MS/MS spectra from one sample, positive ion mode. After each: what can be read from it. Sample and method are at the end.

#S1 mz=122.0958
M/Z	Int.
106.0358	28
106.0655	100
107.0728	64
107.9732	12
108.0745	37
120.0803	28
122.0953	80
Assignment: Tentatively N,N-Dimethylaniline, CN(C)c1ccccc1 (C8H11N, [M+H]+). Class: Pyridines and derivatives. Confidence 0.58. It comes off at 546 s.
Ranked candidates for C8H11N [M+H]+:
  N,N-Dimethylaniline, CN(C)c1ccccc1: 58%
  2,4,6-Trimethylpyridine, Cc1cc(C)nc(C)c1: 5%
  other: 37%

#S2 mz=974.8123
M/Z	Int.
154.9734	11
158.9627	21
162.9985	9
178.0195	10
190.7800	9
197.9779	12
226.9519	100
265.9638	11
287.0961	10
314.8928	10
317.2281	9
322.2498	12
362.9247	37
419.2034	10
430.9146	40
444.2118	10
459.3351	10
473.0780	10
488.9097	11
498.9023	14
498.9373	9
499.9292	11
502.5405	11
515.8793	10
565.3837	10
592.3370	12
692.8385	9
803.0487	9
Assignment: Tentative composition C63H108NO6+. This scan alone may not settle the call. Much of the strong signal is not assigned to this ion. It comes off at 544 s.

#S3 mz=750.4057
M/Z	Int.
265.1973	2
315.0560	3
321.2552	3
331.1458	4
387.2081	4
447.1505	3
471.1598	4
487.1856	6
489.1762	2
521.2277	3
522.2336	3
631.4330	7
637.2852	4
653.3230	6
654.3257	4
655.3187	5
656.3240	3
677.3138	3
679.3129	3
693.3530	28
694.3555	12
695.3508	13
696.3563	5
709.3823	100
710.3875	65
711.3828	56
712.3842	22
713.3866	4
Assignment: Formula candidates: C39H60NO13+ (93% of fragment height). It comes off at 539 s.

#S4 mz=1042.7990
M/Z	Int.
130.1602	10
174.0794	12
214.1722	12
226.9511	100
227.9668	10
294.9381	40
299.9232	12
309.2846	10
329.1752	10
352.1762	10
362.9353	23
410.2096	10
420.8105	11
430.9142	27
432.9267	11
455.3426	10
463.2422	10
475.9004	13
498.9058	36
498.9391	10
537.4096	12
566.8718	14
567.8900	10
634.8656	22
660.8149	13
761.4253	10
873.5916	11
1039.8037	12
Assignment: Tentative composition C64H109NNaO8+. This ion alone may not settle the call. Much of the strong signal is not assigned to this ion. It comes off at 544 s.

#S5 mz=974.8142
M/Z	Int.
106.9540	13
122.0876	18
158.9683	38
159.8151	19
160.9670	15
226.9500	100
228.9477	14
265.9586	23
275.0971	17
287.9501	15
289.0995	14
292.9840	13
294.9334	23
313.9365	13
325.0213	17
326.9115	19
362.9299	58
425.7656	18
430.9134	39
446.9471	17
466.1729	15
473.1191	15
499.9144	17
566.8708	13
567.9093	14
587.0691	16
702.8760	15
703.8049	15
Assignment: Tentative composition C63H108NO6+. Much of the strong signal is not assigned to this ion. It comes off at 545 s.

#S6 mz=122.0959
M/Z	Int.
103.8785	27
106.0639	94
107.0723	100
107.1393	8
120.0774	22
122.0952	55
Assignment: Tentatively N,N-Dimethylaniline, CN(C)c1ccccc1 (C8H11N, [M+H]+). Class: Pyridines and derivatives. Confidence 0.58. It comes off at 543 s.
Ranked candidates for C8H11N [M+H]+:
  N,N-Dimethylaniline, CN(C)c1ccccc1: 58%
  2,4,6-Trimethylpyridine, Cc1cc(C)nc(C)c1: 5%
  other: 37%

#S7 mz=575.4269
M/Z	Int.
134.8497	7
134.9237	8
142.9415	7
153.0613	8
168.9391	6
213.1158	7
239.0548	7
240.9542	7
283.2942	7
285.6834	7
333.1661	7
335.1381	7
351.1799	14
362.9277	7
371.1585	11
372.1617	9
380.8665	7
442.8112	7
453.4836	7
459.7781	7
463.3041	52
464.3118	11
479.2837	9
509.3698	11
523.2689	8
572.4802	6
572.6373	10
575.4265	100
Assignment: Tentative composition C33H60NaO6+. It comes off at 538 s.

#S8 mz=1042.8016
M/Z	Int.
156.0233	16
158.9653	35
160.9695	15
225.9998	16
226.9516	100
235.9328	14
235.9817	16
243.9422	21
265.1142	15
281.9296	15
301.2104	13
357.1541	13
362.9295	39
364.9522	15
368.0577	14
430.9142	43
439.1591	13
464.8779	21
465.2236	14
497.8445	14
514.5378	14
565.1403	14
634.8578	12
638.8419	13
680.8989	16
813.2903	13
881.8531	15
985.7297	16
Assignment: Tentative composition C64H109NNaO8+. This ion alone may not settle the call. Much of the strong signal is not assigned to this ion. It comes off at 545 s.

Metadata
MS platform: maXis
Run type: standard
Material: natural product library compound MLS001159063
Method: Bruker maXis qTOF, positive ESI, C18 reversed phase LC-MS/MS
Study: NIH Natural Products Library
Accession: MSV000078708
